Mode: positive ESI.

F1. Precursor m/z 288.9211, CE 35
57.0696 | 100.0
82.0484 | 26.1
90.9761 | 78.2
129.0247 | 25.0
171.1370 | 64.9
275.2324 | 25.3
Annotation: No annotation. Retention time: 8.6 min.

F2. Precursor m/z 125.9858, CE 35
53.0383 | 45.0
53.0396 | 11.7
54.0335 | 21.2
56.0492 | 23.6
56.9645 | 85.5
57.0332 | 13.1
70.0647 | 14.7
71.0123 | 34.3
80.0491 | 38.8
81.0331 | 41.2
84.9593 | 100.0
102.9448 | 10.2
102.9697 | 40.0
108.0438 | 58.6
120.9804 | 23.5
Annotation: Unassigned. The spectrum may be mixed. Retention time: 8.6 min.

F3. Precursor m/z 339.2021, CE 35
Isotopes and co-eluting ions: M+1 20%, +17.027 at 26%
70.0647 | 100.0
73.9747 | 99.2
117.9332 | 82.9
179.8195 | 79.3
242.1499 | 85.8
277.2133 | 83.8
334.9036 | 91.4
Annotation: Composition C16H27N4O4+; not identified further. A better scan would help confirm this. Much of the strong signal is not assigned to this ion. Retention time: 8.6 min.

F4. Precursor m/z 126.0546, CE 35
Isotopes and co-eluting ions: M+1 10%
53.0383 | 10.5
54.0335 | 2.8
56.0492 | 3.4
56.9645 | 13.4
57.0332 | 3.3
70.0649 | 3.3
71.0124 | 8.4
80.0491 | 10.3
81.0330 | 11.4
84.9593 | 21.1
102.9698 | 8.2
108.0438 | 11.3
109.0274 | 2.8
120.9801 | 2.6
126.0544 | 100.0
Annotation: C6H8NO2+; most likely C6H7NO2 as [M+H]+. No structure assigned. Confidence 0.80. Retention time: 8.6 min.
Structure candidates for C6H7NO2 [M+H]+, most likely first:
7-methyl-4H-1,4-oxazepin-5-one, CC1=CC(=O)NC=CO1, p=0.09
2-methyl-4H-1,4-oxazepin-5-one, CC1=CNC(=O)C=CO1, p=0.06
Cc1occc(=O)c1N (in silico), p=0.04
2-methyl-1,4-oxazepin-6-ol, CC1=CN=CC(O)=CO1, p=0.03
Cc1c(N)occc1=O (in silico), p=0.03
other, p=0.75
Peak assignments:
53.0383 C4H5+ (C2H3NO2 lost)
54.0335 C3H4N+ (C3H4O2 lost)
56.0492 C3H6N+ (C3H2O2 lost)
57.0332 C3H5O+ (C3H3NO lost)
70.0649 C4H8N+ (C2O2 lost)
71.0124 C3H3O2+ (C3H5N lost)
80.0491 C5H6N+ (CH2O2 lost)
81.0330 C5H5O+ (CH3NO lost)
108.0438 C6H6NO+ (H2O lost)
109.0274 C6H5O2+ (NH3 lost)
126.0544 precursor

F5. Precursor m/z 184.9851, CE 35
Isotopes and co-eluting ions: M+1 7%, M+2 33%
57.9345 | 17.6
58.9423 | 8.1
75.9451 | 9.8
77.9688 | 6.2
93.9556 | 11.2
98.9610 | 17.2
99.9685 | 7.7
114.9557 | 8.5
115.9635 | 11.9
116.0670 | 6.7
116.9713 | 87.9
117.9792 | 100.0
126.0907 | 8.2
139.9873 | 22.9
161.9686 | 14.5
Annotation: Likely inorganic or metal-containing ion. Confidence 0.80. Retention time: 8.6 min.

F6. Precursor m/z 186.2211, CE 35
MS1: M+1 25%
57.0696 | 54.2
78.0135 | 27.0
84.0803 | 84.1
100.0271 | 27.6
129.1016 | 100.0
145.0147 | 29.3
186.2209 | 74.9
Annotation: Composition C12H28N+; not identified further. A better scan would help confirm this. Retention time: 8.6 min.

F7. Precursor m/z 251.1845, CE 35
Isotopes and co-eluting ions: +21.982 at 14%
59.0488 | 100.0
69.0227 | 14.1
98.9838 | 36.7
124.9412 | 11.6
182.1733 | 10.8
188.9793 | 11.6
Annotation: Tentative composition C12H27O5+. Confidence 0.68. Retention time: 8.6 min.
Structure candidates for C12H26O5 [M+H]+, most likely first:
Tetrapropylene glycol, CC(O)COC(C)COC(C)COC(C)CO, p=0.42
other, p=0.58
Peak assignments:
59.0488 C3H7O+

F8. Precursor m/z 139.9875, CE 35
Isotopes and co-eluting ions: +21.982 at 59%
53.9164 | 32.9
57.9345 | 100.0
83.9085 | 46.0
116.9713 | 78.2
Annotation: Likely inorganic or metal-containing ion. Confidence 0.65. Retention time: 8.7 min.

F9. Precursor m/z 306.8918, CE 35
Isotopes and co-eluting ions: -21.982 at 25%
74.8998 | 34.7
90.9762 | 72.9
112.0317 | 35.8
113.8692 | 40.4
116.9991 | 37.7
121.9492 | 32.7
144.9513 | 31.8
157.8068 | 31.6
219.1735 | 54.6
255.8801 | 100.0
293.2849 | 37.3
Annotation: Likely inorganic or metal-containing ion. Confidence 0.65. Retention time: 8.7 min.

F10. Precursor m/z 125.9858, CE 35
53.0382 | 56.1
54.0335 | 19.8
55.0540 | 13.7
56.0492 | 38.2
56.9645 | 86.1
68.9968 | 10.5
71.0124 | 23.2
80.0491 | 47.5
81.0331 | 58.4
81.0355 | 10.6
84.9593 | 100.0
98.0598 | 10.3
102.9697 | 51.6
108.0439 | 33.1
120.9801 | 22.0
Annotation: No confident match or formula. The spectrum may be mixed. Retention time: 8.7 min.

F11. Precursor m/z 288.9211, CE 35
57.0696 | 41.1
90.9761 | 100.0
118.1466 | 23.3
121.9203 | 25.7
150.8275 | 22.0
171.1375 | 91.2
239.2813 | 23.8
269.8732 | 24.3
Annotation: No confident match or formula. Retention time: 8.7 min.

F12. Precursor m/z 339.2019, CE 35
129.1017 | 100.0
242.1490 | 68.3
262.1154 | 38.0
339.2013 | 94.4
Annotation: C16H27N4O4+; most likely C16H26N4O4 as [M+H]+. No structure assigned. A better scan would help confirm this. Confidence 0.87. Retention time: 8.7 min.
Peak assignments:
129.1017 C6H13N2O+
242.1490 C11H20N3O3+ (C5H7NO lost)
339.2013 precursor

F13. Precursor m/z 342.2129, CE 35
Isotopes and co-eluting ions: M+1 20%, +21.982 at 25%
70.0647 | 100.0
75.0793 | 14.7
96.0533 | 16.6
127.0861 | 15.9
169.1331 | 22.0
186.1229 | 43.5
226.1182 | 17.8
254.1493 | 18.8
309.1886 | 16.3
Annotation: C15H28N5O4+; most likely C15H27N5O4 as [M+H]+. No structure assigned. Confidence 0.70. Retention time: 8.7 min.
Peak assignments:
70.0647 C4H8N+
75.0793 C4H11O+
127.0861 C6H11N2O+
169.1331 C9H17N2O+
186.1229 C8H16N3O2+
226.1182 C10H16N3O3+
254.1493 C12H20N3O3+ (C3H8N2O lost)

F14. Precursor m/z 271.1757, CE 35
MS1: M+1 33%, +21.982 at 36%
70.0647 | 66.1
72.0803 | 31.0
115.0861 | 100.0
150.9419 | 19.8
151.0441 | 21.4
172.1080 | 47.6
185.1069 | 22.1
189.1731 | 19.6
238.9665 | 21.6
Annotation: Unknown. Retention time: 8.7 min.

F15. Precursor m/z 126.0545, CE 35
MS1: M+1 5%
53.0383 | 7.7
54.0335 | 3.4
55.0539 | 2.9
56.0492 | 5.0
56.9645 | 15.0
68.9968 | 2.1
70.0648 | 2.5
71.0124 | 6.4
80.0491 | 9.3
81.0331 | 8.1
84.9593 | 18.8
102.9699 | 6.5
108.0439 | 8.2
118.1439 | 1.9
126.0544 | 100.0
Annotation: C6H8NO2+; most likely C6H7NO2 as [M+H]+. No structure assigned. Confidence 0.77. Retention time: 8.7 min.
Structure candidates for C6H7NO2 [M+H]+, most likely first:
2-methyl-4H-1,4-oxazepin-5-one, CC1=CNC(=O)C=CO1, p=0.05
5-hydroxy-2-methyl-3H-pyridin-4-one, CC1=NC=C(O)C(=O)C1, p=0.04
5-hydroxy-6-methyl-3H-pyridin-4-one, CC1=C(O)C(=O)CC=N1, p=0.03
other, p=0.88
Peak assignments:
53.0383 C4H5+ (C2H3NO2 lost)
54.0335 C3H4N+ (C3H4O2 lost)
55.0539 C4H7+ (C2HNO2 lost)
56.0492 C3H6N+ (C3H2O2 lost)
68.9968 C3HO2+ (C3H7N lost)
70.0648 C4H8N+ (C2O2 lost)
71.0124 C3H3O2+ (C3H5N lost)
80.0491 C5H6N+ (CH2O2 lost)
81.0331 C5H5O+ (CH3NO lost)
108.0439 C6H6NO+ (H2O lost)
126.0544 precursor

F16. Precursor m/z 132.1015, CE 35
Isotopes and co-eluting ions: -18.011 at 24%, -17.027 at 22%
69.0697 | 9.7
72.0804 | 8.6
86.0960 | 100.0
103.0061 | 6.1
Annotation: [M+H]+ of C6H13NO2; a weak lead is Leucine, CC(C)CC(N)C(=O)O or something close to it. Class: Carboxylic acids and derivatives. Confidence 0.55. Retention time: 8.7 min.
Structure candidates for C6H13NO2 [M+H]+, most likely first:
Leucine, CC(C)CC(N)C(=O)O, p=0.27
Isoleucine, CCC(C)C(N)C(=O)O, p=0.09
other, p=0.64
Peak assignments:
69.0697 C5H9+ (CH5NO2 lost)
72.0804 C4H10N+ (C2H4O2 lost)
86.0960 C5H12N+ (CH2O2 lost)

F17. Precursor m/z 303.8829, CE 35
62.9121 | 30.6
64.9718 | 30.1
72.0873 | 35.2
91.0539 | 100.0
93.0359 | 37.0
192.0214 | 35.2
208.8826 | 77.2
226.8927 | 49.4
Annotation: Likely inorganic or metal-containing ion. A better scan would help confirm this. Confidence 0.78. The spectrum may be mixed. Retention time: 8.7 min.

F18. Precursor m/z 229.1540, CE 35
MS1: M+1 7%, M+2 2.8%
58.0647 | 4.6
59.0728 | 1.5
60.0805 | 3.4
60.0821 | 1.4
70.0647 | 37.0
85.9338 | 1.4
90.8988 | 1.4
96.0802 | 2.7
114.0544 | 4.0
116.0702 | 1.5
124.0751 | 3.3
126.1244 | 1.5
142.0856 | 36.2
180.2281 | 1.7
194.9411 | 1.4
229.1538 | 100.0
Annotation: [M]+ of C11H21N2O3; best candidate, uncertain: Tmap, CC(C(=O)N1CCCC1C(=O)[O-])[N+](C)(C)C. Confidence 0.69. Retention time: 8.7 min.
Structure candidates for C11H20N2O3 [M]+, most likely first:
Tmap, CC(C(=O)N1CCCC1C(=O)[O-])[N+](C)(C)C, p=0.69
other, p=0.31
Peak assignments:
58.0647 C3H8N+
60.0805 C3H10N+
70.0647 C4H8N+
96.0802 C6H10N+
114.0544 C5H8NO2+
124.0751 C7H10NO+
142.0856 C7H12NO2+ (C4H9NO lost)
229.1538 precursor

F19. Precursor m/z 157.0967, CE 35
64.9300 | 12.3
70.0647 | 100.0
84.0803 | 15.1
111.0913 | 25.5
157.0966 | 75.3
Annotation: C7H13N2O2+; most likely C7H12N2O2 as [M+H]+. No structure assigned. Confidence 0.88. Retention time: 8.7 min.
Peak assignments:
70.0647 C4H8N+ (C3H5NO2 lost)
84.0803 C5H10N+ (C2H3NO2 lost)
111.0913 C6H11N2+ (CH2O2 lost)
157.0966 precursor

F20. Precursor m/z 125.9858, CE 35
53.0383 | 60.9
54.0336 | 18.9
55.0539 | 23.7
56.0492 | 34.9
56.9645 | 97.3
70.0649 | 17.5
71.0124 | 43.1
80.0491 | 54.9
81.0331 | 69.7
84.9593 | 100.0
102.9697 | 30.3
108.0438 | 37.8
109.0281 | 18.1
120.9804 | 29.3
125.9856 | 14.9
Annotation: Not annotated. The spectrum may be mixed. Retention time: 8.7 min.

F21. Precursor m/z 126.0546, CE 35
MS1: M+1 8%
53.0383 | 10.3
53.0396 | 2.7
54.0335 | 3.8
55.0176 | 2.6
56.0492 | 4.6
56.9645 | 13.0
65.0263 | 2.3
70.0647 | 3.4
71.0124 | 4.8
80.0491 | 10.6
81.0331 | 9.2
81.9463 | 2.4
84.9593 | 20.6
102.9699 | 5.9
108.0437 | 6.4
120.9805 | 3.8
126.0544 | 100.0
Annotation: Composition C6H8NO2+; not identified further. Possibly formed in the source. Confidence 0.98. Retention time: 8.7 min.
Peak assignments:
53.0383 C4H5+ (C2H3NO2 lost)
54.0335 C3H4N+ (C3H4O2 lost)
55.0176 C3H3O+ (C3H5NO lost)
56.0492 C3H6N+ (C3H2O2 lost)
65.0263 C4H3N+•
70.0647 C4H8N+ (C2O2 lost)
71.0124 C3H3O2+ (C3H5N lost)
80.0491 C5H6N+ (CH2O2 lost)
81.0331 C5H5O+ (CH3NO lost)
108.0437 C6H6NO+ (H2O lost)
126.0544 precursor

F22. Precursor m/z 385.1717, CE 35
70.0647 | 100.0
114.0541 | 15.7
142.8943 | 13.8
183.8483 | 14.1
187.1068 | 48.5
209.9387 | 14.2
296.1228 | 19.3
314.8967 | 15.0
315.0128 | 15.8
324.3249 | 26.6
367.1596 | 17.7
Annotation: Losses from the precursor: H2O to 367.1596. Retention time: 8.7 min.

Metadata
Organism: Homo sapiens
Mass spectrometer: Obitrap ID-X Tribrid
Sample: decomposition stage: Fresh; clinical group: deceased body donor; time: 2-10 days (fresh, pre-placement); material: tibial bone; method: HILIC, positive ESI, metabolomics
Study: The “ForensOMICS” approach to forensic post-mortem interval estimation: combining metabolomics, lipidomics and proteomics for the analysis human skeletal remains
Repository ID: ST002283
